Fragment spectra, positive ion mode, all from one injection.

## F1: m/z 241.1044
(67.0548 46) C5H7+
(79.0546 49) C6H7+
(81.0698 95) C6H9+
(84.0806 57)
(86.0965 55)
(91.0541 53) C7H7+
(93.0696 69) C7H9+
(95.0857 39)
(107.0490 999) C7H7O+
(111.0441 57) C6H7O2+
(121.0647 223) C8H9O+
(131.0492 64) C9H7O+
(131.0861 33)
(135.1172 48)
(141.0705 33)
(145.1011 94)
(147.0446 37)
(159.1167 160)
(167.1437 33)
(169.1011 88)
(177.1273 127)
(187.1112 164)
(194.1176 79)
(195.0999 43) C9H16NaO3+
(195.1389 47)
(205.1219 250)
(223.1307 79)
(241.1058 222) C10H18NaO5+ (precursor)
Annotation?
Ion formula probably C10H18NaO5+. Another ion of the same compound would help confirm this. (p = 0.73). Eluted at 3.0 min.

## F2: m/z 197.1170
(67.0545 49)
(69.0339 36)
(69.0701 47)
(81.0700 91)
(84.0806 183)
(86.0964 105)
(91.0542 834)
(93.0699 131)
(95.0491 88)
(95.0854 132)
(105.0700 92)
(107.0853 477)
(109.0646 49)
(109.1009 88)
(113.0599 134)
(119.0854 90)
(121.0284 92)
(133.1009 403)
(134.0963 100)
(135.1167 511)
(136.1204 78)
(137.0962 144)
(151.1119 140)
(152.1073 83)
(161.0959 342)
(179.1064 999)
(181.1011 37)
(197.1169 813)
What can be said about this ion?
Neutral losses: H2O to 179.1064, 2 H2O to 161.0959, C2H4O2 to 137.0962, CH2O2 + H2O to 133.1009. Low-mass fragments fit 152.1073 C9H14NO+, 151.1119 C10H15O+, 137.0962 C9H13O+, 135.1167 C10H15+, 134.0963 C9H12N+, 133.1009 C10H13+, 119.0854 C9H11+, 113.0599 C6H9O2+, 109.1009 C8H13+, 107.0853 C8H11+, 105.0700 C8H9+, 95.0854 C7H11+, 95.0491 C6H7O+, 93.0699 C7H9+, 91.0542 C7H7+, 86.0964 C5H12N+, 81.0700 C6H9+. Often a marker: 91.0542 (benzyl or tropylium); isomers are possible. Eluted at 3.0 min.

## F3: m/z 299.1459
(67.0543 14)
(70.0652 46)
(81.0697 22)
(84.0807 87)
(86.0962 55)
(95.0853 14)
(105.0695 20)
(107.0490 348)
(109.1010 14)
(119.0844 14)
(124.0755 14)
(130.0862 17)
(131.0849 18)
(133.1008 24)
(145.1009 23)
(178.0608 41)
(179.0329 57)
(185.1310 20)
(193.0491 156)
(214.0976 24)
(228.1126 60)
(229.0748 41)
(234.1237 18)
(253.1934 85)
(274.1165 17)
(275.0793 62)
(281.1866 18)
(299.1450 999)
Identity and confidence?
Low-mass fragments fit 145.1009 C11H13+, 133.1008 C10H13+, 131.0849 C10H11+, 107.0490 C7H7O+, 105.0695 C8H9+, 86.0962 C5H12N+, 84.0807 C5H10N+, 81.0697 C6H9+, 70.0652 C4H8N+. Often a marker: 86.0962 (leucine or isoleucine immonium), 84.0807 (lysine or pipecolate immonium); isomers are possible. Eluted at 3.0 min.

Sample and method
Sample origin: Mus musculus
Acquired on: Q Exactive
This injection: strain: C57BL/6N; treatment: BBS (control); latitude and longitude as deposited: 42.06 N, 87.67 W; extract: methanol-water (1:1); method: C18 reverse phase, positive mode, Q Exactive; material: stool; time: necropsy; sleep: sleep deprivation
Data set: ONR Primary - Stool
